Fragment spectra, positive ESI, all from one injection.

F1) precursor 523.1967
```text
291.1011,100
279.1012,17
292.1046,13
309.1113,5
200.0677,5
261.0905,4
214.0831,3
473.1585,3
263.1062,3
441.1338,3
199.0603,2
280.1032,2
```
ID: No formula scored well. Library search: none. RT = 4.1 min

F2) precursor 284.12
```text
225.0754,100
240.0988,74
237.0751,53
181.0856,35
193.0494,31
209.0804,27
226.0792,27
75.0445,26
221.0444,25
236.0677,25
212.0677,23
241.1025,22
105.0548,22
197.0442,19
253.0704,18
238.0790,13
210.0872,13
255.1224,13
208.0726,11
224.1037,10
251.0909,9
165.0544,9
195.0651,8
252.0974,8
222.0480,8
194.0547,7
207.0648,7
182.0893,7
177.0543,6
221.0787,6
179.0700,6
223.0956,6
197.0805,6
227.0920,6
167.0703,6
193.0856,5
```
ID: Tentative composition C14H19O6+. What was isolated is the M+1 isotope of that ion. RT = 4.1 min

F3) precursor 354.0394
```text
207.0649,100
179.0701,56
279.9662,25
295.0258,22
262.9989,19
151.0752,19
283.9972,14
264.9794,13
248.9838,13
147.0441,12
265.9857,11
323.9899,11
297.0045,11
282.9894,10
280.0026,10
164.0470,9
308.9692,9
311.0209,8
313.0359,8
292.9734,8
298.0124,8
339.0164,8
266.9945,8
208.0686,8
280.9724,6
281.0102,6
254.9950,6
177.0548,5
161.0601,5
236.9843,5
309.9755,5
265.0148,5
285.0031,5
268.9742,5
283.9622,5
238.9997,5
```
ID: Likely metal adduct ion. RT = 4.1 min

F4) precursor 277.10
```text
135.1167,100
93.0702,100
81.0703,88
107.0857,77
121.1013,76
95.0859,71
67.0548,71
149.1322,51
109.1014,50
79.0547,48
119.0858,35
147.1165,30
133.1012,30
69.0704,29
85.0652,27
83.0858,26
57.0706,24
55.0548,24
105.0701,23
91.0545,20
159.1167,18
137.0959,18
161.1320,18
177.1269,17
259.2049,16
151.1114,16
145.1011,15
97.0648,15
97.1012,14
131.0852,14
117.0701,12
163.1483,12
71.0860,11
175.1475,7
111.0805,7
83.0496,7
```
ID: By mass alone: 161.1320 C12H17+, 159.1167 C12H15+, 149.1322 C11H17+, 147.1165 C11H15+, 145.1011 C11H13+, 135.1167 C10H15+, 133.1012 C10H13+, 131.0852 C10H11+, 121.1013 C9H13+, 119.0858 C9H11+, 117.0701 C9H9+, 109.1014 C8H13+, 107.0857 C8H11+, 105.0701 C8H9+, 97.1012 C7H13+, 95.0859 C7H11+, 93.0702 C7H9+, 91.0545 C7H7+, 85.0652 C5H9O+, 83.0858 C6H11+, 83.0496 C5H7O+, 81.0703 C6H9+, 79.0547 C6H7+, 71.0860 C5H11+, 69.0704 C5H9+, 67.0548 C5H7+, 57.0706 C4H9+, 55.0548 C4H7+. Possible markers: 91.0545 (benzyl or tropylium). No formula scored well. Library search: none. RT = 4.1 min

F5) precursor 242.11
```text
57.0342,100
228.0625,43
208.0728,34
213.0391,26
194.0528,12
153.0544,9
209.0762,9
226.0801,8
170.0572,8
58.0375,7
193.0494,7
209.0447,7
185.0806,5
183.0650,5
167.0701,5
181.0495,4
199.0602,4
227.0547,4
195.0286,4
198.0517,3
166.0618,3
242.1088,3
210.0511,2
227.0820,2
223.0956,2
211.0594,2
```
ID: Ion C12H17O5+, likely [M+H]+ of C12H16O5; structure open. What was isolated is the M+1 isotope of that ion. RT = 4.1 min

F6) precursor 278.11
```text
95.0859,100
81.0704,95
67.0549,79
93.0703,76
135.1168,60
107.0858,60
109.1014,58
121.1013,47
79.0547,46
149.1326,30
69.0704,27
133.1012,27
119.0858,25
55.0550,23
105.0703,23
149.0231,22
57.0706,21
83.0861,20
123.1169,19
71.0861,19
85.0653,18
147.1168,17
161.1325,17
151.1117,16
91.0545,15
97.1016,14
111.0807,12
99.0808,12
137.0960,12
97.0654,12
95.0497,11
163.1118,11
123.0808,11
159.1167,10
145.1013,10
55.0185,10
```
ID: By mass alone: 123.0808 C8H11O+, 99.0808 C6H11O+, 97.1016 C7H13+, 97.0654 C6H9O+, 95.0859 C7H11+, 95.0497 C6H7O+, 93.0703 C7H9+, 91.0545 C7H7+, 85.0653 C5H9O+, 83.0861 C6H11+, 81.0704 C6H9+, 79.0547 C6H7+, 71.0861 C5H11+, 69.0704 C5H9+, 67.0549 C5H7+, 57.0706 C4H9+, 55.0550 C4H7+, 55.0185 C3H3O+. Possible markers: 91.0545 (benzyl or tropylium). No formula scored well. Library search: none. RT = 4.2 min

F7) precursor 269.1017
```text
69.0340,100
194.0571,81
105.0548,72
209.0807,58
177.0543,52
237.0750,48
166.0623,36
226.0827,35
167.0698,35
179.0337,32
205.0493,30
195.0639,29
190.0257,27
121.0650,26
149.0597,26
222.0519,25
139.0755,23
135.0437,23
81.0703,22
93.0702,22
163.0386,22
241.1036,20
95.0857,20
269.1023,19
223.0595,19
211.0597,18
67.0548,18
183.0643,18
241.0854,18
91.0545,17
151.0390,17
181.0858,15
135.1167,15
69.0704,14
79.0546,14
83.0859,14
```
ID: By mass alone: 135.1167 C10H15+, 105.0548 C4H9O3+, 95.0857 C7H11+, 93.0702 C7H9+, 91.0545 C7H7+, 83.0859 C6H11+, 81.0703 C6H9+, 79.0546 C6H7+, 69.0704 C5H9+, 69.0340 C4H5O+, 67.0548 C5H7+. Possible markers: 91.0545 (benzyl or tropylium). No formula scored well. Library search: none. RT = 4.1 min

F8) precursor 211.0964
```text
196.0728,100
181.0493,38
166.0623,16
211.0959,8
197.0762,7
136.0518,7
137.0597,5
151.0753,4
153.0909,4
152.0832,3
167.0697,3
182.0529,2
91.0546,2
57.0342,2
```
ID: No formula scored well. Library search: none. RT = 4.2 min

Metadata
Organism or sample type: Euphorbiaceae
MS platform: Q-Exactive Plus
Preparation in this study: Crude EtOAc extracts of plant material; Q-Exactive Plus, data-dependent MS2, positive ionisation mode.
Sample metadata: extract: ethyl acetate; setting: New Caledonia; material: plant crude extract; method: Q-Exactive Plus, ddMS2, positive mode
Data set: New Caledonian Euphorbiaceae part1
